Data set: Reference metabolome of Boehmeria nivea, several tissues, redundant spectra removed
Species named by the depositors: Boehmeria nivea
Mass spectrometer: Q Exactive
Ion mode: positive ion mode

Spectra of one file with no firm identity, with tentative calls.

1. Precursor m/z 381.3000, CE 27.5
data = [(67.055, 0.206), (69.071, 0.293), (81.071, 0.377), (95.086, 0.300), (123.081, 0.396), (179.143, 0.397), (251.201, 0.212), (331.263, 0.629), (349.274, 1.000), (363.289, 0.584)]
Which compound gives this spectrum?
Likely formula C23H40O4 ([M+H]+, ion C23H41O4+). (p = 0.80).
Peaks:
  363.289 C23H39O3+ (loss of H2O)
  349.274 C22H37O3+ (loss of CH4O)
  251.201 C16H27O2+
  179.143 C12H19O+
  123.081 C8H11O+
  95.086 C7H11+
  81.071 C6H9+
  69.071 C5H9+
  67.055 C5H7+

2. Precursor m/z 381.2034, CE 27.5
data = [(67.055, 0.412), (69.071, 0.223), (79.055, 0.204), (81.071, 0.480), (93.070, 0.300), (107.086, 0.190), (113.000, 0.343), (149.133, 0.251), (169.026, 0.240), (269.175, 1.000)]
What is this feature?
By mass alone: 149.133 C11H17+, 107.086 C8H11+, 93.070 C7H9+, 81.071 C6H9+, 79.055 C6H7+. Formula: undetermined. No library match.

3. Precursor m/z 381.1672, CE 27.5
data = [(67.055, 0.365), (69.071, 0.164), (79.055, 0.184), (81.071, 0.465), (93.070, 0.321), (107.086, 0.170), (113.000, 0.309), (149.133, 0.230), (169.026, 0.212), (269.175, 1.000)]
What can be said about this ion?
By mass alone: 149.133 C11H17+, 107.086 C8H11+, 93.070 C7H9+, 81.071 C6H9+, 79.055 C6H7+. Formula: undetermined. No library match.

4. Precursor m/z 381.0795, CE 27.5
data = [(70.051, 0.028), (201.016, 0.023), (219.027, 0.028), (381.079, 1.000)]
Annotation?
Ion formula probably C15H18NaO10+. (p = 0.89).
Peaks:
  381.079 C15H18NaO10+ precursor
  219.027 C9H8NaO5+
  201.016 C9H6NaO4+

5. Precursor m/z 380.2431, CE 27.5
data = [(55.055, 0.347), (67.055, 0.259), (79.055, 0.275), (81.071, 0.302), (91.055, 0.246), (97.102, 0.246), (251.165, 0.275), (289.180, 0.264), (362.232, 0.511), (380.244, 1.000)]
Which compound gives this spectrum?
Ion formula C21H34NO5+; adduct and structure open. (p = 0.99).
Peaks:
  380.244 C21H34NO5+ precursor
  289.180 C18H25O3+ (loss of C3H9NO2)
  251.165 C15H23O3+
  97.102 C7H13+
  91.055 C7H7+
  81.071 C6H9+
  79.055 C6H7+
  67.055 C5H7+
  55.055 C4H7+

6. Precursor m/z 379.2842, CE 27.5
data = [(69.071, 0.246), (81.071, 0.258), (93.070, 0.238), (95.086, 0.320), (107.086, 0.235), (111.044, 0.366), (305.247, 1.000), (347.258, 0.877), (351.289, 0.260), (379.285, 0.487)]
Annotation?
Ion formula C23H39O4+; adduct and structure open. (p = 0.99).
Peaks:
  379.285 C23H39O4+ precursor
  347.258 C22H35O3+ (loss of CH4O)
  111.044 C6H7O2+
  107.086 C8H11+
  95.086 C7H11+
  93.070 C7H9+
  81.071 C6H9+
  69.071 C5H9+

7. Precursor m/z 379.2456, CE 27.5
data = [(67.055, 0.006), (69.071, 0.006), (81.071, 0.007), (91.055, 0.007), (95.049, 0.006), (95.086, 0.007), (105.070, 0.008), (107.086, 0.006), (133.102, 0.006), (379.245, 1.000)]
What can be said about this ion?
Ion formula probably C20H36NaO5+. (p = 0.76).
Peaks:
  379.245 C20H36NaO5+ precursor
  133.102 C10H13+
  107.086 C8H11+
  105.070 C8H9+
  95.086 C7H11+
  95.049 C6H7O+
  91.055 C7H7+
  81.071 C6H9+
  69.071 C5H9+
  67.055 C5H7+
Ranked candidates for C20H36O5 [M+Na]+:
  PGF1alpha (LMFA03010137), CCCCCC(O)C=CC1C(O)CC(O)C1CCCCCCC(=O)O, p=0.29
  something else, p=0.71

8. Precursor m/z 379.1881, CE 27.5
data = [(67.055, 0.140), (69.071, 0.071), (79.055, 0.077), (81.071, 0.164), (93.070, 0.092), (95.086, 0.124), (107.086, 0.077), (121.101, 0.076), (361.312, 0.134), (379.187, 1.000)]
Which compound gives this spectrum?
By mass alone: 121.101 C9H13+, 107.086 C8H11+, 95.086 C7H11+, 93.070 C7H9+, 81.071 C6H9+, 79.055 C6H7+, 69.071 C5H9+. Formula: undetermined. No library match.

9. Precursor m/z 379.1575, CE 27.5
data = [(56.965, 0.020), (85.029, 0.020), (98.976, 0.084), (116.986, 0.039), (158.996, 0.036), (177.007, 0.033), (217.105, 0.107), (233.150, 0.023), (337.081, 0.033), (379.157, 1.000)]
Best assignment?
Losses from the precursor: C6H10O5 to 217.105. By mass alone: 85.029 C4H5O2+. Formula: undetermined. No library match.

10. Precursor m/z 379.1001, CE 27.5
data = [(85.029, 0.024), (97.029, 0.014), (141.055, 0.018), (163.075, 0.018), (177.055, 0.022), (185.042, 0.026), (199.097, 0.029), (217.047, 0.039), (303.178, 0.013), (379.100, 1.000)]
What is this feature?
Losses from the precursor: C6H10O5 to 217.047. By mass alone: 141.055 C7H9O3+, 97.029 C5H5O2+, 85.029 C4H5O2+. Formula: undetermined. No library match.

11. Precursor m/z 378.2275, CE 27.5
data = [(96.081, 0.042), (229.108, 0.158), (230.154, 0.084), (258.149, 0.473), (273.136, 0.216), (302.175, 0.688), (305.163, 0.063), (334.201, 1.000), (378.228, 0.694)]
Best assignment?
Ion formula probably C21H32NO5+. (p = 0.81).
Peaks:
  378.228 C21H32NO5+ precursor
  334.201 C19H28NO4+ (loss of C2H4O)
  302.175 C18H24NO3+ (loss of C3H8O2)
  273.136 C16H19NO3+•
  258.149 C16H20NO2+
  230.154 C15H20NO+
  229.108 C11H17O5+
  96.081 C6H10N+

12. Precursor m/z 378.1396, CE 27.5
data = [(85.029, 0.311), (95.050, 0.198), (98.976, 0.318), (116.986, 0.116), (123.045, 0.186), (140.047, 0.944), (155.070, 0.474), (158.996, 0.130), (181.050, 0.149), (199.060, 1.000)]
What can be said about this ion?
Likely Glucosyringic acid, COc1cc(C(=O)O)cc(OC)c1OC1OC(CO)C(O)C(O)C1O or a close isomer (C15H20O10, [M+NH4]+). (p = 0.88).
Peaks:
  199.060 C9H11O5+
  181.050 C9H9O4+
  155.070 C8H11O3+
  140.047 C7H8O3+•
  123.045 C7H7O2+
  95.050 C6H7O+
  85.029 C4H5O2+
Ranked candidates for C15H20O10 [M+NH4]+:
  Glucosyringic acid, COc1cc(C(=O)O)cc(OC)c1OC1OC(CO)C(O)C(O)C1O, p=0.38
  Benzoic acid + 1O, 2MeO, O-Hex, COc1cc(C(=O)OC2OC(CO)C(O)C(O)C2O)cc(OC)c1O, p=0.12
  something else, p=0.50

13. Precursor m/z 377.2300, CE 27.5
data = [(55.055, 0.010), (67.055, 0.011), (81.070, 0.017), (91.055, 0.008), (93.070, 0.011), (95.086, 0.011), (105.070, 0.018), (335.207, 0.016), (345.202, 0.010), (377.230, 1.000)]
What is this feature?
Ion formula probably C20H34NaO5+. (p = 0.79).
Peaks:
  377.230 C20H34NaO5+ precursor
  105.070 C8H9+
  95.086 C7H11+
  93.070 C7H9+
  91.055 C7H7+
  81.070 C6H9+
  67.055 C5H7+
  55.055 C4H7+

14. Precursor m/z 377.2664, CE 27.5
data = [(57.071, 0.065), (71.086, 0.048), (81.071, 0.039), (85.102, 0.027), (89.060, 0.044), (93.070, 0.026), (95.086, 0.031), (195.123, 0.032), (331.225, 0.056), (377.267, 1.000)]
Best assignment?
Losses from the precursor: C2H6O to 331.225. By mass alone: 95.086 C7H11+, 93.070 C7H9+, 89.060 C4H9O2+, 85.102 C6H13+, 81.071 C6H9+. Often a marker: 89.060 (polyethylene glycol unit); isomers are possible. Formula: undetermined. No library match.

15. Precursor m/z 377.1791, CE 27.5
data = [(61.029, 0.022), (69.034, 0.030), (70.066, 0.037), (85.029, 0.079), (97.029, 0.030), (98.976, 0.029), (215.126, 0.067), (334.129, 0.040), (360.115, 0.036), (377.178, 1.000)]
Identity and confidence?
Losses from the precursor: C6H10O5 to 215.126. By mass alone: 97.029 C5H5O2+, 85.029 C4H5O2+. Formula: undetermined. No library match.
